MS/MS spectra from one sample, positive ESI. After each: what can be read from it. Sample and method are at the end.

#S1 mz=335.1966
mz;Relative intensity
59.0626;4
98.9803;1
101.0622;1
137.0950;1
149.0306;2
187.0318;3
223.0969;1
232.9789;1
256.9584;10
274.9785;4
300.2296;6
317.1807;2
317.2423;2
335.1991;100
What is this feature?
Tentative composition C18H32KO3+. Another ion of the same compound would help confirm this. RT 54 s.

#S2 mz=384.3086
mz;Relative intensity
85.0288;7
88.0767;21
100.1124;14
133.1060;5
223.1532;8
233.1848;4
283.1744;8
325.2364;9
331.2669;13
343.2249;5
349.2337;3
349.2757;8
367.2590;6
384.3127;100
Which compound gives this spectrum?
Precursor loses C3H9N to 325.2364. By mass alone: 100.1124 C6H14N+, 88.0767 C4H10NO+, 85.0288 C4H5O2+. RT 57 s.

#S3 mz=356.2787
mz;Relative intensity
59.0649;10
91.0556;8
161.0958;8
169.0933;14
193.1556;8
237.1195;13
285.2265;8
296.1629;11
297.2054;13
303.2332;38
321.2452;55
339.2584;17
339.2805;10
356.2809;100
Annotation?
The ion is C20H38NO4+. RT 44 s.

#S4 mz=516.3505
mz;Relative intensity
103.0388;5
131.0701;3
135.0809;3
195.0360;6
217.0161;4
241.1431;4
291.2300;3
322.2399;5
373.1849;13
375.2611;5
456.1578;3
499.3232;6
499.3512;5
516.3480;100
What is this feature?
By mass alone: 135.0809 C9H11O+, 103.0388 C4H7O3+. RT 48 s.

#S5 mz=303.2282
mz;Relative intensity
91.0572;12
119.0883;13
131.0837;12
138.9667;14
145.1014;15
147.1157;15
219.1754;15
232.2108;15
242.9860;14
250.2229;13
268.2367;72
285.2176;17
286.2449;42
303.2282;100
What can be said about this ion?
The ion is C18H32NaO2+. Another ion of the same compound would help confirm this. RT 54 s.

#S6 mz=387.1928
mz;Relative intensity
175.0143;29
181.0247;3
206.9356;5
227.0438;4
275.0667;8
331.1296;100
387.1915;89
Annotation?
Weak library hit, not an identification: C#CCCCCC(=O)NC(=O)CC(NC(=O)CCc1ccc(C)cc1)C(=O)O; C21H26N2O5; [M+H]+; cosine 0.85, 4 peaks. RT 44 s.

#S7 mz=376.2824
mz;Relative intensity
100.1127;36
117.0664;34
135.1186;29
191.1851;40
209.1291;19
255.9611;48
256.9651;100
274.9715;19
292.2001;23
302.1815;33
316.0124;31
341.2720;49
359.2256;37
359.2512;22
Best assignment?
By mass alone: 100.1127 C6H14N+. RT 57 s.

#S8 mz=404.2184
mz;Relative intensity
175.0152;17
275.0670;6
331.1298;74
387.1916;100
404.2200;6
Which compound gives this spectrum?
Reads as metal adduct ion. RT 45 s.

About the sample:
Organism or sample type: Homo sapiens
Method: positive mode QTOF
Material: cultured liver cells
Strain: HepG2
Title: Metabolomics Workbench ST000665 - GNPS - Nonalcoholic fatty liver disease (NAFLD) Studies
MassIVE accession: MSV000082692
